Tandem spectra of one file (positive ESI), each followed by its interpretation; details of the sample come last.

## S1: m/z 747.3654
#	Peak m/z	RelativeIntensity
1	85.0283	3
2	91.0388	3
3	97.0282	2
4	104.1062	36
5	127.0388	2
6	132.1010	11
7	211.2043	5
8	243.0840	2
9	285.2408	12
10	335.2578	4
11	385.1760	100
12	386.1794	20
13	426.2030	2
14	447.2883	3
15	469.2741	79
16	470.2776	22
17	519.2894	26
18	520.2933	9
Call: Low-mass fragments fit 132.1010 C6H14NO2+, 104.1062 C5H14NO+. Commonly read as 104.1062 (choline), though other structures fit. Elutes at 11.8 min.

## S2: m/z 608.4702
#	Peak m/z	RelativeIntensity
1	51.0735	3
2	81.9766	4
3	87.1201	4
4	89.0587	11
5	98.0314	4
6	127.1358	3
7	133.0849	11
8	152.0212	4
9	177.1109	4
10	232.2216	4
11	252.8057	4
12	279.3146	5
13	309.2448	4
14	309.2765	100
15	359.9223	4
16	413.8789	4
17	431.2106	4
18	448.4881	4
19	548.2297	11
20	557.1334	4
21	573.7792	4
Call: Low-mass fragments fit 133.0849 C6H13O3+, 89.0587 C4H9O2+. Candidate ion formulas, none certain: C32H66NO9+ (36% of fragment height). Elutes at 10.9 min.

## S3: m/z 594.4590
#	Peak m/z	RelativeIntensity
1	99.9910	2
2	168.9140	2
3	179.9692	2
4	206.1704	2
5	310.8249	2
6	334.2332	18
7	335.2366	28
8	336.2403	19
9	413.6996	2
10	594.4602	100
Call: Best ion formula, uncertain: C33H63NNaO6+. The selected precursor is its M+2 isotope peak. Elutes at 12.0 min.

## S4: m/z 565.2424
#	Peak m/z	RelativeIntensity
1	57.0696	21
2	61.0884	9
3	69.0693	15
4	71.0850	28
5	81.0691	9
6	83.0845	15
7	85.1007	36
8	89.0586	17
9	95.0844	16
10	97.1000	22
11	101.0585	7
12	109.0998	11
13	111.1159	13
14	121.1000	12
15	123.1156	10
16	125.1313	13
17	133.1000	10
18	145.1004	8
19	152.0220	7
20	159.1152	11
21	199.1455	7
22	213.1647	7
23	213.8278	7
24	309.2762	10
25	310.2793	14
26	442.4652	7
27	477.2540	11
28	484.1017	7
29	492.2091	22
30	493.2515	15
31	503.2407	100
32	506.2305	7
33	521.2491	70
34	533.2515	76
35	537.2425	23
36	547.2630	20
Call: Low-mass fragments fit 97.1000 C7H13+, 85.1007 C6H13+, 71.0850 C5H11+. Candidate ion formulas, none certain: C32H37O9+ (75% of fragment height). Elutes at 10.9 min.

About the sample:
Source given for the study: environmental samples
Acquired on: LTQ Orbitrap Elite
Material: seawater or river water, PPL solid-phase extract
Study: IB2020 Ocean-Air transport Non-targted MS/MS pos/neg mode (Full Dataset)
